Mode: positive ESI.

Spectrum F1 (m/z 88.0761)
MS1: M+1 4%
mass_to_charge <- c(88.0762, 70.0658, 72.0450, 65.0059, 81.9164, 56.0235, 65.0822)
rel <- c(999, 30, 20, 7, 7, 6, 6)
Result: Neutral losses: H2O to 70.0658. By mass alone: 72.0450 C3H6NO+, 70.0658 C4H8N+. tR 8.7 min. Energy setting: 35.

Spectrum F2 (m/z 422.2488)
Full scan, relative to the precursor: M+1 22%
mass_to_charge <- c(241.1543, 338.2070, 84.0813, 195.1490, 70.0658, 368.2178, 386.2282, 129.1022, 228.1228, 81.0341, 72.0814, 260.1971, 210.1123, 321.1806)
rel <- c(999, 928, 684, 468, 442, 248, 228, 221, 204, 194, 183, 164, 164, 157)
ann <- c("C12H21N2O3+", NA, "C5H10N+", "C11H19N2O+", "C4H8N+", "C18H30N3O5+", "C18H32N3O6+", "C6H13N2O+", "C11H18NO4+", "C5H5O+", "C4H10N+", "C12H26N3O3+", "C11H16NO3+", "C17H25N2O4+")
Result: Ion C18H36N3O8+, likely [M+H]+ of C18H35N3O8; structure open. tR 8.7 min. Energy setting: 35.

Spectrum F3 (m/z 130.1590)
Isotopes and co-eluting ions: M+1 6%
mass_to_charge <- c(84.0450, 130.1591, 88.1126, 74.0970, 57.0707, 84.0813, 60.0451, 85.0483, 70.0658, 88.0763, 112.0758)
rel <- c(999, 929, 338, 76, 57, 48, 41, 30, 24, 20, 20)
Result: The ion is C8H20N+. tR 8.7 min. Energy setting: 35.

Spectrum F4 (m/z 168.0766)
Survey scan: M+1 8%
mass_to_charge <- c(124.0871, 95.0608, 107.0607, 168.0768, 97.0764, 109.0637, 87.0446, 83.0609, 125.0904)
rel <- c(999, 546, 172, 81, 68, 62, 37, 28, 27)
ann <- c("C6H10N3+", "C5H7N2+", "C6H7N2+", "precursor", "C5H9N2+", NA, NA, NA, NA)
Result: [M+H]+ of C7H9N3O2, probably Spinacine, O=C(O)C1Cc2[nH]cnc2CN1. tR 8.7 min. Energy setting: 35.
Ranked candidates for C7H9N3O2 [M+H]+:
Spinacine, O=C(O)C1Cc2[nH]cnc2CN1, p=0.76
something else, p=0.24

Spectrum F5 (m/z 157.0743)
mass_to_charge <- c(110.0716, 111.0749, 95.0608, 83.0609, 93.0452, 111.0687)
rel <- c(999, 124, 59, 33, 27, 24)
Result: By mass alone: 95.0608 C5H7N2+. The spectrum may be mixed. tR 8.7 min. Energy setting: 35.

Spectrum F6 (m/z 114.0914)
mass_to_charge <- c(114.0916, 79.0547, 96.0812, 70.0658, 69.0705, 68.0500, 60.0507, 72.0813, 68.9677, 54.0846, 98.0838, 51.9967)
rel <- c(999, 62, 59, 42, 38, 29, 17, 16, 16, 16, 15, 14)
ann <- c("precursor", "C6H7+", "C6H10N+", "C4H8N+", "C5H9+", "C4H6N+", NA, "C4H10N+", NA, NA, NA, NA)
Result: Ion C6H12NO+, likely [M+H]+ of C6H11NO; structure open. tR 8.7 min. Energy setting: 35.
Ranked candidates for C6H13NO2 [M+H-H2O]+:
Aminocaproic acid, NCCCCCC(=O)O, p=0.08
Leucine, CC(C)CC(N)C(=O)O, p=0.03
something else, p=0.89

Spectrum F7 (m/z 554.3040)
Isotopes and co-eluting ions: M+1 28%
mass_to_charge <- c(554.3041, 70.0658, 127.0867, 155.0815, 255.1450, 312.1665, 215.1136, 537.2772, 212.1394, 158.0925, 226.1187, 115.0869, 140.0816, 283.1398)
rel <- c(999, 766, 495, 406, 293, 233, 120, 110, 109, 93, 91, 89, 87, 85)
ann <- c("precursor", "C4H8N+", "C6H11N2O+", "C7H11N2O2+", NA, "C13H22N5O4+", "C8H15N4O3+", NA, "C10H18N3O2+", "C6H12N3O2+", "C10H16N3O3+", "C5H11N2O+", "C6H10N3O+", "C12H19N4O4+")
Result: Tentatively CC(NC(=O)C1CCCN1C(=O)CN)C(=O)NCC(=O)N1CCCC1C(=O)NC(CCCN=C(N)N)C(=O)O or a related isomer (C23H39N9O7, [M+H]+). tR 8.7 min. Energy setting: 35.
Ranked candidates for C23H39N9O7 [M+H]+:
CC(NC(=O)C1CCCN1C(=O)CN)C(=O)NCC(=O)N1CCCC1C(=O)NC(CCCN=C(N)N)C(=O)O, p=0.15
something else, p=0.85

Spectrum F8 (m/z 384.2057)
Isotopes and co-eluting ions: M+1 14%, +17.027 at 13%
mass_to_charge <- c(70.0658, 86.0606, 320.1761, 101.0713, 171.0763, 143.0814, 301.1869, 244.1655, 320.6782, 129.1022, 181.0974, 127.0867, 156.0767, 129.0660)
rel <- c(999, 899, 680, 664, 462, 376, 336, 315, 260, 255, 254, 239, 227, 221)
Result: By mass alone: 171.0763 C7H11N2O3+, 156.0767 C6H10N3O2+, 143.0814 C6H11N2O2+, 129.1022 C6H13N2O+, 129.0660 C5H9N2O2+, 127.0867 C6H11N2O+, 101.0713 C4H9N2O+, 86.0606 C4H8NO+, 70.0658 C4H8N+. Candidate ion formulas, none certain: C17H30N5O3S+, score 0.26. tR 8.8 min. Energy setting: 35.

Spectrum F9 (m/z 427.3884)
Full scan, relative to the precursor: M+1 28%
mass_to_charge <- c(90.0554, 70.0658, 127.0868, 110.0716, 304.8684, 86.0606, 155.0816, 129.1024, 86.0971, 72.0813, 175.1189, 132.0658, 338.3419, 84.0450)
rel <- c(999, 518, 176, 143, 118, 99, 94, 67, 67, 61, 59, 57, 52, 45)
ann <- c("C3H8NO2+", "C4H8N+", "C6H11N2O+", NA, NA, "C4H8NO+", "C7H11N2O2+", "C6H13N2O+", "C5H12N+", "C4H10N+", NA, "C5H10NO3+", "C22H44NO+", "C4H6NO+")
Result: Tentative composition C25H51N2O3+. tR 8.8 min. Energy setting: 35.

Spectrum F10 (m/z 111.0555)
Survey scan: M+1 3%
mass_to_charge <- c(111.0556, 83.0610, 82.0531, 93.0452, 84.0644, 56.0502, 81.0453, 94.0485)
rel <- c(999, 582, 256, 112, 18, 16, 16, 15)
ann <- c("precursor", "C4H7N2+", NA, "C5H5N2+", NA, NA, NA, NA)
Result: [M+H]+ of C5H6N2O, probably Imidazole-4-acetaldehyde, O=CCc1c[nH]cn1. tR 8.8 min. Energy setting: 35.
Ranked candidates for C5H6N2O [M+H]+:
Imidazole-4-acetaldehyde, O=CCc1c[nH]cn1, p=0.80
something else, p=0.20

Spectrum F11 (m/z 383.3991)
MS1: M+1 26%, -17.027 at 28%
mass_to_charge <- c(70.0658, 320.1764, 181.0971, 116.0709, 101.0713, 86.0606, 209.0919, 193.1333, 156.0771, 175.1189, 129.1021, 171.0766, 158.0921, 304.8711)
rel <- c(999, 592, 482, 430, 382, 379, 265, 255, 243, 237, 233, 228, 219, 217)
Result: Tentative composition C24H51N2O+. This ion alone may not settle the call. tR 8.8 min. Energy setting: 35.

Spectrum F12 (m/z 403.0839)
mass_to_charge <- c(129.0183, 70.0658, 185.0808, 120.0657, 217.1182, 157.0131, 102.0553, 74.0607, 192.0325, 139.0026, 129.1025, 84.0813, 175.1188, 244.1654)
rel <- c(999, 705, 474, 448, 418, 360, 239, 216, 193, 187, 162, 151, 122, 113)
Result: By mass alone: 129.1025 C6H13N2O+, 129.0183 C5H5O4+, 120.0657 C4H10NO3+, 102.0553 C4H8NO2+, 84.0813 C5H10N+, 74.0607 C3H8NO+, 70.0658 C4H8N+. The spectrum may be mixed. tR 8.8 min. Energy setting: 35.

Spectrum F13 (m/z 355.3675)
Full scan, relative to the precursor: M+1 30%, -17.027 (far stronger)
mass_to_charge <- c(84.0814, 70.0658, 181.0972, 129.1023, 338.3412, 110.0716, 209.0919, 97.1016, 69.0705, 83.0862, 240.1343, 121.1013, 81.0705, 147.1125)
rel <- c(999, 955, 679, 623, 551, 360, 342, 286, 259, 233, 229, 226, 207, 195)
ann <- c("C5H10N+", "C4H8N+", NA, "C6H13N2O+", NA, NA, NA, "C7H13+", "C5H9+", "C6H11+", NA, "C9H13+", "C6H9+", NA)
Result: Ion C22H47N2O+, likely [M+NH4]+ of C22H43NO; structure open. A better scan would help confirm this. tR 8.9 min. Energy setting: 35.

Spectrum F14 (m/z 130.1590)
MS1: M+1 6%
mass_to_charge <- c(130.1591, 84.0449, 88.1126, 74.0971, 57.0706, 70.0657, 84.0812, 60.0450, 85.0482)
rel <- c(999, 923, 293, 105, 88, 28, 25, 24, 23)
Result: The ion is C8H20N+. tR 8.9 min. Energy setting: 35.

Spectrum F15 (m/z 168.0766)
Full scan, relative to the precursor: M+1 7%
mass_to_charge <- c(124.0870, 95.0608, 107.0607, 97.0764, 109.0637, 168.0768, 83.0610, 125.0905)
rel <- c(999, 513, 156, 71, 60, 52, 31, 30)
ann <- c("C6H10N3+", "C5H7N2+", "C6H7N2+", "C5H9N2+", NA, "precursor", NA, NA)
Result: [M+H]+ of C7H9N3O2, probably Spinacine, O=C(O)C1Cc2[nH]cnc2CN1. tR 8.9 min. Energy setting: 35.
Ranked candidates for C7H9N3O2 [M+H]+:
Spinacine, O=C(O)C1Cc2[nH]cnc2CN1, p=0.76
something else, p=0.24

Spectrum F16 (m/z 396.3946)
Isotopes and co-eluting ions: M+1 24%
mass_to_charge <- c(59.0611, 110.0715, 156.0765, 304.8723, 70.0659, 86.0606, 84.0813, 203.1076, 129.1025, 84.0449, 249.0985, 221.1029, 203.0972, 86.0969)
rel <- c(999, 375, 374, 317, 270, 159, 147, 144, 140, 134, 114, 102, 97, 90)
ann <- c("C2H7N2+", "C5H8N3+", NA, NA, "C4H8N+", "C4H8NO+", "C5H10N+", NA, "C6H13N2O+", "C4H6NO+", NA, NA, NA, "C5H12N+")
Result: Tentative composition C24H50N3O+. This ion alone may not settle the call. tR 8.9 min. Energy setting: 35.

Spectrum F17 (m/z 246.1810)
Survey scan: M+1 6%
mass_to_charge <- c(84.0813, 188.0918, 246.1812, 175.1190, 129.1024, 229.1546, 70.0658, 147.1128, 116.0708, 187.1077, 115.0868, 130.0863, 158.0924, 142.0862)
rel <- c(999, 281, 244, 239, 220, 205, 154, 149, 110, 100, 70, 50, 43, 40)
ann <- c("C5H10N+", NA, "precursor", NA, "C6H13N2O+", "C11H21N2O3+", "C4H8N+", "C6H15N2O2+", "C5H10NO2+", "C8H15N2O3+", "C5H11N2O+", "C6H12NO2+", "C6H12N3O2+", "C7H12NO2+")
Result: Tentatively Lysylvaline, CC(C)C(NC(=O)C(N)CCCCN)C(=O)O or a related isomer (C11H23N3O3, [M+H]+). Likely class: Carboxylic acids and derivatives. tR 8.9 min. Energy setting: 35.
Ranked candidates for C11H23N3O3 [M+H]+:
Lysylvaline, CC(C)C(NC(=O)C(N)CCCCN)C(=O)O, p=0.20
something else, p=0.80

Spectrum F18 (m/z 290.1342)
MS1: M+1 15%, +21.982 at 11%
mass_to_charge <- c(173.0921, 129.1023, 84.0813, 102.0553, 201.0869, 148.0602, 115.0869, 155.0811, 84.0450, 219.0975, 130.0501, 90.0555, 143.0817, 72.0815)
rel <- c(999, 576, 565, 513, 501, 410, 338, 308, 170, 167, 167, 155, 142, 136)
ann <- c("C7H13N2O3+", "C6H13N2O+", "C5H10N+", "C4H8NO2+", "C8H13N2O4+", "C5H10NO4+", "C5H11N2O+", "C7H11N2O2+", "C4H6NO+", "C8H15N2O5+", "C5H8NO3+", "C3H8NO2+", "C6H11N2O2+", "C4H10N+")
Result: Tentatively Ala-Ala-Glu, CC(N)C(=O)NC(C)C(=O)NC(CCC(=O)O)C(=O)O or a related isomer (C11H19N3O6, [M+H]+). tR 8.9 min. Energy setting: 35.
Ranked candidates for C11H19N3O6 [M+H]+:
Ala-Ala-Glu, CC(N)C(=O)NC(C)C(=O)NC(CCC(=O)O)C(=O)O, p=0.62
something else, p=0.38

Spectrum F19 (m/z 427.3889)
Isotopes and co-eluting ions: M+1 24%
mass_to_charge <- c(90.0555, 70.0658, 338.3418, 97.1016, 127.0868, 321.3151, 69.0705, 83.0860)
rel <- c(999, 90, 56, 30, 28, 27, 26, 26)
ann <- c("C3H8NO2+", "C4H8N+", "C22H44NO+", NA, NA, NA, NA, NA)
Result: Tentatively the lipid FA 22:1 amide of alanine (C25H47NO3, [M+NH4]+). tR 8.9 min. Energy setting: 35.

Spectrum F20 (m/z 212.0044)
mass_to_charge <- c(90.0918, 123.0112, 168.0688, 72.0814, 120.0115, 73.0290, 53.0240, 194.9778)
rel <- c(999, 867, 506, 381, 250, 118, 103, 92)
ann <- c(NA, "C3H7O3S+", NA, "C4H10N+", "C3H6NO2S+", "C3H5O2+", NA, "C5H7O4S2+")
Result: Tentative composition C5H10NO4S2+. The spectrum may be mixed. tR 9.0 min. Energy setting: 35.

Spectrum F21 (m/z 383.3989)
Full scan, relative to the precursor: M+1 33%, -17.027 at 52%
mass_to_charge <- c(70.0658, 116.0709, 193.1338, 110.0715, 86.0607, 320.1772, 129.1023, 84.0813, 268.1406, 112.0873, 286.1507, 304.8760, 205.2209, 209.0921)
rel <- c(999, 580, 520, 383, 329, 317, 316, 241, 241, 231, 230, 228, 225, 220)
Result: By mass alone: 129.1023 C6H13N2O+, 116.0709 C5H10NO2+, 112.0873 C5H10N3+, 110.0715 C5H8N3+, 86.0607 C4H8NO+, 84.0813 C5H10N+, 70.0658 C4H8N+. tR 9.0 min. Energy setting: 35.

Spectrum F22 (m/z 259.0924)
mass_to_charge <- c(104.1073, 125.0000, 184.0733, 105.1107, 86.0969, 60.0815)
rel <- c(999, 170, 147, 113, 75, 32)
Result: The ion is C10H15N2O6+. A better scan would help confirm this. The spectrum may be mixed. tR 9.0 min. Energy setting: 35.

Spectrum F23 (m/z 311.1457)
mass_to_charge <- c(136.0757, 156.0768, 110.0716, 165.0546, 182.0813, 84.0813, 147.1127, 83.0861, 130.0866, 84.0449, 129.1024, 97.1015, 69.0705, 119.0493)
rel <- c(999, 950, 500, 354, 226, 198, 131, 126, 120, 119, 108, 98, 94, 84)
ann <- c("C8H10NO+", "C6H10N3O2+", "C5H8N3+", NA, "C9H12NO3+", "C5H10N+", "C6H15N2O2+", "C6H11+", "C6H12NO2+", "C4H6NO+", "C6H13N2O+", "C7H13+", "C5H9+", "C8H7O+")
Result: [2M+H]+ of C6H9N3O2; best candidate, uncertain: histidine, NC(Cc1c[nH]cn1)C(=O)O. This ion alone may not settle the call. tR 9.0 min. Energy setting: 35.

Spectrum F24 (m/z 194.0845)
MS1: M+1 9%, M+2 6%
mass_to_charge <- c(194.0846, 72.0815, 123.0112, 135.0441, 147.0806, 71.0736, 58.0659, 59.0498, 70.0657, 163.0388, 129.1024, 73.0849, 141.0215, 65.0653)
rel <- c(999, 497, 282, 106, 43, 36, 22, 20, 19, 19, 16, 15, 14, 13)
ann <- c("precursor", "C4H10N+", "C3H7O3S+", NA, NA, NA, "C3H8N+", NA, NA, NA, NA, NA, NA, NA)
Result: Tentatively 3-[2-hydroxypropyl(methyl)amino]propane-1-sulfonic acid, CC(O)CN(C)CCCS(=O)(=O)O or a related isomer (C7H17NO4S, [M+H-H2O]+). tR 9.0 min. Energy setting: 35.
Ranked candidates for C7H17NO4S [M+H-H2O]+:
3-[2-hydroxypropyl(methyl)amino]propane-1-sulfonic acid, CC(O)CN(C)CCCS(=O)(=O)O, p=0.27
C[N+](C)(CCO)CCCS(=O)(=O)[O-], p=0.03
something else, p=0.70

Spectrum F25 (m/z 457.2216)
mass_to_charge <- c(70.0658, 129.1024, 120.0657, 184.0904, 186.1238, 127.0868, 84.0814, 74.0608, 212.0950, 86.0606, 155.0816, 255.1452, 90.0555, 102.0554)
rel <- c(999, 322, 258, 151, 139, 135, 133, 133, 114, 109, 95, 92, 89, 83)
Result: By mass alone: 155.0816 C7H11N2O2+, 129.1024 C6H13N2O+, 127.0868 C6H11N2O+, 120.0657 C4H10NO3+, 102.0554 C4H8NO2+, 90.0555 C3H8NO2+, 86.0606 C4H8NO+, 84.0814 C5H10N+, 70.0658 C4H8N+. tR 9.0 min. Energy setting: 35.

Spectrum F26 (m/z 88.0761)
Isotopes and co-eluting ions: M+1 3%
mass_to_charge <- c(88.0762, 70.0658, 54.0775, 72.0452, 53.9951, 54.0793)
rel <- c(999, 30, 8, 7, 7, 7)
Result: Neutral losses: H2O to 70.0658. By mass alone: 70.0658 C4H8N+. tR 9.0 min. Energy setting: 35.

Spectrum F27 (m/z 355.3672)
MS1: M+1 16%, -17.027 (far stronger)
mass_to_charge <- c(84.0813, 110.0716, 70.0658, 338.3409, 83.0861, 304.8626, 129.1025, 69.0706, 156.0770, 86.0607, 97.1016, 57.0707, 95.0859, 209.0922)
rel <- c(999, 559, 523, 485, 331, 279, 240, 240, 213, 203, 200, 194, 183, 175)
ann <- c("C5H10N+", NA, "C4H8N+", NA, "C6H11+", NA, "C6H13N2O+", "C5H9+", NA, "C4H8NO+", "C7H13+", "C4H9+", "C7H11+", NA)
Result: Ion C22H47N2O+, likely [M+NH4]+ of C22H43NO; structure open. A better scan would help confirm this. tR 9.0 min. Energy setting: 35.

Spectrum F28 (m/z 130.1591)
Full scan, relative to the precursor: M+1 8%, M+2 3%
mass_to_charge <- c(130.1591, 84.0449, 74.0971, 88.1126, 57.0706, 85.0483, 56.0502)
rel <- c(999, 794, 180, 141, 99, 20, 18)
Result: The ion is C8H20N+. tR 9.0 min. Energy setting: 35.

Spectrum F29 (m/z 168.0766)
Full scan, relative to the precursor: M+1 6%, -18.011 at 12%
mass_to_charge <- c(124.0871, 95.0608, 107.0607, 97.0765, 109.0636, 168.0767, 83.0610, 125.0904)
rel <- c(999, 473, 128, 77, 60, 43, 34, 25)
ann <- c("C6H10N3+", "C5H7N2+", "C6H7N2+", "C5H9N2+", NA, "precursor", NA, NA)
Result: [M+H]+ of C7H9N3O2, probably Spinacine, O=C(O)C1Cc2[nH]cnc2CN1. tR 9.0 min. Energy setting: 35.
Ranked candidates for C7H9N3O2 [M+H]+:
Spinacine, O=C(O)C1Cc2[nH]cnc2CN1, p=0.76
something else, p=0.24

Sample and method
Species: Bacteroides thetaiotaomicron
Mass spectrometer: Thermo Q-Exactive HF
Study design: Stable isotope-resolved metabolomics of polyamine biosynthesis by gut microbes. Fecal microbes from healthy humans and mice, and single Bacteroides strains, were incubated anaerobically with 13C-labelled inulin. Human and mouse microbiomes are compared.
Material: microbial cells
Time: 24 h
Treatment: 13C-labelled inulin tracer
Method: HILIC-HRMS
Strain: ATCC 29148
Data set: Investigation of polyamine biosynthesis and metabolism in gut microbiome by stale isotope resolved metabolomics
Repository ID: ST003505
